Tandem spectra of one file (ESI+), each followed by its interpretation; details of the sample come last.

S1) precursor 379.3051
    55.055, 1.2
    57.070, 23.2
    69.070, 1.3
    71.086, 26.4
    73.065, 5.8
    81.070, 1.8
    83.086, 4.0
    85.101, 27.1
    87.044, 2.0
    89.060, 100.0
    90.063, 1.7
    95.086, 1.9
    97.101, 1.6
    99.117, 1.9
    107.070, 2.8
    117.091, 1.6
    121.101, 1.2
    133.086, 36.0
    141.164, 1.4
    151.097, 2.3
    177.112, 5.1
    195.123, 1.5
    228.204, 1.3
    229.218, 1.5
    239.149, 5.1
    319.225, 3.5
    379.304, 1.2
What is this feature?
Tentatively 2-[2-[2-[2-(2-decoxyethoxy)ethoxy]ethoxy]ethoxy]ethanol, CCCCCCCCCCOCCOCCOCCOCCOCCO or a related isomer (C20H42O6, [M+H]+). (p = 0.53). Retention time: 7.0 min.
Possible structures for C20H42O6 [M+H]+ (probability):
  2-[2-[2-[2-(2-decoxyethoxy)ethoxy]ethoxy]ethoxy]ethanol, CCCCCCCCCCOCCOCCOCCOCCOCCO: 0.37
  CCCCCCC(C)CCOCCOCCOCCOCCOCCO: 0.03
  not listed: 0.60
Peak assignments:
  379.304 C20H43O6+ precursor
  239.149 C10H23O6+ loss of C10H20
  89.060 C4H9O2+
  85.101 C6H13+
  73.065 C4H9O+
  71.086 C5H11+
  57.070 C4H9+

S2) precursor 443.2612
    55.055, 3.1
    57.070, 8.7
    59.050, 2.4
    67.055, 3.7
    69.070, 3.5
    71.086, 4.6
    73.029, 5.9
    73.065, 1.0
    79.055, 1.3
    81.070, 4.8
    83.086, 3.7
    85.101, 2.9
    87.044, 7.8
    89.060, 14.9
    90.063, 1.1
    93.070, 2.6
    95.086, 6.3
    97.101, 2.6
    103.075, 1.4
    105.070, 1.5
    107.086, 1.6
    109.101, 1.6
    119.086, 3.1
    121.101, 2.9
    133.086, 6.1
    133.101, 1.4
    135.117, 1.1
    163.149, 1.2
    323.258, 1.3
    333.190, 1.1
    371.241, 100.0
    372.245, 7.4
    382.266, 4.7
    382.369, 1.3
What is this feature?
Low-mass fragments fit 95.086 C7H11+, 89.060 C4H9O2+, 87.044 C4H7O2+, 73.029 C3H5O2+, 57.070 C4H9+. Ranked ion formulas (unconfirmed): C27H39O3S+, score 0.27. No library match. Retention time: 7.0 min.

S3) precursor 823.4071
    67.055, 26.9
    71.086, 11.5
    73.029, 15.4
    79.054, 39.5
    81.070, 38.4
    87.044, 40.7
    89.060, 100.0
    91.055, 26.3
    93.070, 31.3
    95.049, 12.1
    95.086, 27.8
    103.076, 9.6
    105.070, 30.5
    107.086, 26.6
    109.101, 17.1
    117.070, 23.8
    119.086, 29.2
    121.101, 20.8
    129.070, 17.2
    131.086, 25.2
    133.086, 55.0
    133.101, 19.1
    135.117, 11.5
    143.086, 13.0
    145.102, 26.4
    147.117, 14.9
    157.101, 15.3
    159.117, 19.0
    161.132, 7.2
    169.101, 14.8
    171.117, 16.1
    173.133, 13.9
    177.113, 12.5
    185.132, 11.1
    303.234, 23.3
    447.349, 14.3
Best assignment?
Low-mass fragments fit 173.133 C13H17+, 171.117 C13H15+, 169.101 C13H13+, 161.132 C12H17+, 159.117 C12H15+, 157.101 C12H13+, 147.117 C11H15+, 145.102 C11H13+, 143.086 C11H11+, 135.117 C10H15+, 129.070 C10H9+, 121.101 C9H13+, 119.086 C9H11+, 117.070 C9H9+, 109.101 C8H13+, 107.086 C8H11+, 105.070 C8H9+, 103.076 C5H11O2+, 95.086 C7H11+, 95.049 C6H7O+, 93.070 C7H9+, 91.055 C7H7+, 89.060 C4H9O2+, 87.044 C4H7O2+, 81.070 C6H9+, 79.054 C6H7+, 73.029 C3H5O2+, 71.086 C5H11+, 67.055 C5H7+. Often a marker: 91.055 (benzyl or tropylium), 89.060 (polyethylene glycol unit); isomers are possible. No formula scored well. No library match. Retention time: 7.0 min.

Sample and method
Instrument: Q Exactive
This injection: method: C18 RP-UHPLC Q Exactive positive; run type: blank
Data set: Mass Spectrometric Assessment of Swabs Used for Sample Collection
